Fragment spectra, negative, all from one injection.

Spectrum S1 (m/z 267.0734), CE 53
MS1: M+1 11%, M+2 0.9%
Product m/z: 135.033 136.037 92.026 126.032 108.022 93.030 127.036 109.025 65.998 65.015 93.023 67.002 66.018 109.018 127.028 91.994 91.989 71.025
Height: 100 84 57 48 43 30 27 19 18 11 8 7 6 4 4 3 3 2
annotation: [C7H5NO2-•] - [C4H2N3-] [C6H6O3-•] [C6H4O2-•] - - - [C3NO-] [C3HN2-] - - - - - - - -
Assignment: Likely Inosine, O=c1nc[nH]c2c1ncn2C1OC(CO)C(O)C1O (C10H12N4O5, [M-H]-). tR 7.3 min.
Candidates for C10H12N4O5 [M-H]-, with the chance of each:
Inosine, O=c1nc[nH]c2c1ncn2C1OC(CO)C(O)C1O (72%)
2-(hydroxymethyl)-5-(7H-purin-6-yloxy)oxolane-3,4-diol, OCC1OC(Oc2ncnc3nc[nH]c23)C(O)C1O (4%)
none of these (24%)

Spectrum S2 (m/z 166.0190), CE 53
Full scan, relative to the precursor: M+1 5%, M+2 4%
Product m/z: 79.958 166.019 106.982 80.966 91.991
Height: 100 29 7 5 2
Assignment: Reads as inorganic or metal-containing ion. tR 7.3 min.

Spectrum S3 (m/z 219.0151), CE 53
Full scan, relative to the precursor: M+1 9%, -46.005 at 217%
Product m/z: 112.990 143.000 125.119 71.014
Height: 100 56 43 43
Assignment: Tentative composition C7H7O8-. tR 7.2 min.

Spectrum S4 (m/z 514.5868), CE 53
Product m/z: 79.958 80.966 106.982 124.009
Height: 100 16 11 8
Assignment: Reads as inorganic or metal-containing ion. The spectrum may be mixed. tR 7.1 min.

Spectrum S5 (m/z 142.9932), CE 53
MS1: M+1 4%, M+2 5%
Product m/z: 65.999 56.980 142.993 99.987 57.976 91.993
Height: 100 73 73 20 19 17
annotation: [C3NO-] [C2HS-] [precursor] - [CNS-] -
Assignment: C4H3N2O2S-; most likely C4H4N2O2S as [M-H]-. No structure assigned. tR 7.5 min.
Candidates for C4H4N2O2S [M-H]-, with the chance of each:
2-oxo-3H-1,3-thiazole-4-carboxamide, NC(=O)c1csc(=O)[nH]1 (10%)
6-sulfanyl-1H-pyrimidine-2,4-dione, O=c1cc(S)[nH]c(=O)[nH]1 (4%)
none of these (86%)

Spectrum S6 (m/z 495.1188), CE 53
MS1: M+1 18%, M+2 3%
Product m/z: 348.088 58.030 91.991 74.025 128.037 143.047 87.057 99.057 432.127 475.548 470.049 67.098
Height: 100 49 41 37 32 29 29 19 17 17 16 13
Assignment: By mass alone: 74.025 C2H4NO2-, 58.030 C2H4NO-. Possible markers: 74.025 (glycinate). tR 7.4 min.

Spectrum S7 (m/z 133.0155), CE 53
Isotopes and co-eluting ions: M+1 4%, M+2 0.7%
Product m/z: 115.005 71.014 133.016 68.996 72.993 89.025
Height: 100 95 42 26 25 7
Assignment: Tentative composition C5HN4O-. A better scan would help confirm this. Much of the strong signal is not assigned to this ion. tR 7.4 min.

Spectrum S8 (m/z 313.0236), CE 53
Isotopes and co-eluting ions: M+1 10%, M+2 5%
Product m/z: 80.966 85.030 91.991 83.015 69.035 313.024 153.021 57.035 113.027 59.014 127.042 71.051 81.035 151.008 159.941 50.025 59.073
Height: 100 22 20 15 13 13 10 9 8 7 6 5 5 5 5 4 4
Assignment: By mass alone: 85.030 C4H5O2-, 69.035 C4H5O-, 59.014 C2H3O2-, 57.035 C3H5O-. tR 7.2 min.

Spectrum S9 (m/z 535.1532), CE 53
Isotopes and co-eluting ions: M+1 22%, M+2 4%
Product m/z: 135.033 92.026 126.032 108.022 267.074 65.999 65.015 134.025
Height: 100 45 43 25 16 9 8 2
annotation: [C7H5NO2-•] [C4H2N3-] [C6H6O3-•] [C6H4O2-•] [C10H11N4O5-] [C3NO-] [C3HN2-] -
Assignment: Tentative composition C20H23N8O10-. tR 7.3 min.
Candidates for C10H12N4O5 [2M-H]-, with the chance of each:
Inosine, O=c1nc[nH]c2c1ncn2C1OC(CO)C(O)C1O (30%)
none of these (70%)

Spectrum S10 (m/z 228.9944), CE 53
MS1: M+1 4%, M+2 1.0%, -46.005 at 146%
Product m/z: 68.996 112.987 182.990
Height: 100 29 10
annotation: [CF3-] - -
Assignment: Tentative composition C4H3F6O4-. tR 7.3 min.

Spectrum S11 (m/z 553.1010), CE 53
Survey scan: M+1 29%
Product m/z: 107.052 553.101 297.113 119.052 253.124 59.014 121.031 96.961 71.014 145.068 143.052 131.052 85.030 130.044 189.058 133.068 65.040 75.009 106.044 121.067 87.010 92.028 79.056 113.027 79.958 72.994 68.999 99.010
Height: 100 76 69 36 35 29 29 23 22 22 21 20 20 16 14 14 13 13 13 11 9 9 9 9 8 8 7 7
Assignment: C24H25O13S-; most likely C24H26O13S as [M-H]-. No structure assigned. tR 7.4 min.

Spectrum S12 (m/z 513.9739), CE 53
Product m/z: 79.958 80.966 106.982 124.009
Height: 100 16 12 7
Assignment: Reads as inorganic or metal-containing ion. The spectrum may be mixed. tR 7.1 min.

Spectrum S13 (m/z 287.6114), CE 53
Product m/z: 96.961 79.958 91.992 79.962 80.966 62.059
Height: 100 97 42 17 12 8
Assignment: Reads as inorganic or metal-containing ion. tR 7.1 min.

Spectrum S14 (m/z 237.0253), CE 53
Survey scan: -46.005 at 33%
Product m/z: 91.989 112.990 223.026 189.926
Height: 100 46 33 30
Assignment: Tentative composition C7H9O9-. Another ion of the same compound would help confirm this. Much of the strong signal is not assigned to this ion. tR 7.1 min.

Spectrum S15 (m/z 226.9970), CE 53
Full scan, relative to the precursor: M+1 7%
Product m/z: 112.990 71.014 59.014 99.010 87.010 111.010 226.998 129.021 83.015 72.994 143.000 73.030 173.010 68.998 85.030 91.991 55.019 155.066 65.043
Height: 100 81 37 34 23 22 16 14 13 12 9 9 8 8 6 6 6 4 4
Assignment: Losses from the precursor: H3PO4 to 129.021. By mass alone: 73.030 C3H5O2-, 72.994 C2HO3-, 71.014 C3H3O2-, 59.014 C2H3O2-, 55.019 C3H3O-. tR 7.2 min.

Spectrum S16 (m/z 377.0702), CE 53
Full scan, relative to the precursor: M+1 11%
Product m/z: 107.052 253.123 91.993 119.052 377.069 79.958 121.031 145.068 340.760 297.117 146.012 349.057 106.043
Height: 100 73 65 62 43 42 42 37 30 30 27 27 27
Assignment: Ion formula C18H17O7S-; adduct and structure open. A better scan would help confirm this. tR 7.2 min.

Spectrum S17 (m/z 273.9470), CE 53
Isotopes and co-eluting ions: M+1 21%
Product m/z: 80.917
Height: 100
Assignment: Reads as inorganic or metal-containing ion. tR 7.5 min.

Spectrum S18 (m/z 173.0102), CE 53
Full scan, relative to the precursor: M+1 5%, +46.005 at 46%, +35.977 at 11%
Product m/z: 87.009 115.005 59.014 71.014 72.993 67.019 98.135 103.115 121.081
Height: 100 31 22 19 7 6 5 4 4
annotation: [C3H3O3-] - [C2H3O2-] [C3H3O2-] [C2HO3-] [C4H3O-] - - -
Assignment: C6H5O6-; most likely C6H6O6 as [M-H]-. No structure assigned. tR 7.2 min.
Candidates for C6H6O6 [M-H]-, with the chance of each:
Dehydroascorbic acid, O=C1OC(C(O)CO)C(=O)C1=O (23%)
none of these (77%)

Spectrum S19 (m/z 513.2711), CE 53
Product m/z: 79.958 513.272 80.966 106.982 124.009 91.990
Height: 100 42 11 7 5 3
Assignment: C26H42NO7S-; most likely C26H43NO7S as [M-H]-. No structure assigned. Class: Steroids and steroid derivatives. What was isolated is the M+1 isotope of that ion. tR 7.1 min.

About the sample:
Species: Mus musculus
MS platform: Thermo Q Exactive Orbitrap
Preparation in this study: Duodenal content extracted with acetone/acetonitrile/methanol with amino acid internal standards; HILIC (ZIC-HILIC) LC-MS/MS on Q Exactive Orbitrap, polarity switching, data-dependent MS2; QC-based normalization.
Time: 4 h after injection
Material: duodenum intestinal content
Treatment: vehicle (saline)
Sample: chromatography: HILIC; Merck SeQuant ZIC-HILIC (150 x 2.1 mm, 5 µm); sample source: Intestinal content
Study: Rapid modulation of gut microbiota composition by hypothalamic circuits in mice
